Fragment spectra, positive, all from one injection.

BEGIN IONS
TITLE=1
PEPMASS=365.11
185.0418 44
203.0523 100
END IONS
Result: No confident match or formula. It comes off at 669 s.

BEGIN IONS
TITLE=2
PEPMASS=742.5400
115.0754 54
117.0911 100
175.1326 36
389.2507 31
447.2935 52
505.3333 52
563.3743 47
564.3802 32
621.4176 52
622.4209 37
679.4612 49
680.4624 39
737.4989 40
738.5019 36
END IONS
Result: By mass alone: 117.0911 C6H13O2+, 115.0754 C6H11O2+. It comes off at 560 s.

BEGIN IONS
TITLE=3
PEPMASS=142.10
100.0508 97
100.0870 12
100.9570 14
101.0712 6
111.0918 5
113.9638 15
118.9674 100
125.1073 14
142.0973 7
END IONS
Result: Not annotated. It comes off at 659 s.

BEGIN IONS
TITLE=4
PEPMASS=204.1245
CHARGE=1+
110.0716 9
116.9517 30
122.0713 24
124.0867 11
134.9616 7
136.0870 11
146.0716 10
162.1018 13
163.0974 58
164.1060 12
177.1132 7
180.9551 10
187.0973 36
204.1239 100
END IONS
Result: By mass alone: 162.1018 C9H12N3+, 136.0870 C7H10N3+, 124.0867 C6H10N3+, 122.0713 C6H8N3+. It comes off at 675 s.

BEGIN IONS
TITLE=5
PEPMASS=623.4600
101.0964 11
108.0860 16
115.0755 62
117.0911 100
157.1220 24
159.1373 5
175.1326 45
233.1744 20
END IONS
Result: By mass alone: 157.1220 C9H17O2+, 117.0911 C6H13O2+, 115.0755 C6H11O2+, 101.0964 C6H13O+. It comes off at 508 s.

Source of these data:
The study covers: Homo sapiens, Felis catus
Acquired on: qExactive
Study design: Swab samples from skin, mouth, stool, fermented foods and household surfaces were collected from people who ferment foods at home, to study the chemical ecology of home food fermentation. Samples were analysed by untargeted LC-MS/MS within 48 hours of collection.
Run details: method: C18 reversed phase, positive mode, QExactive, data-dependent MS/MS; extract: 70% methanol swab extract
Study: Fermentation Festival Samples GNPS
Accession: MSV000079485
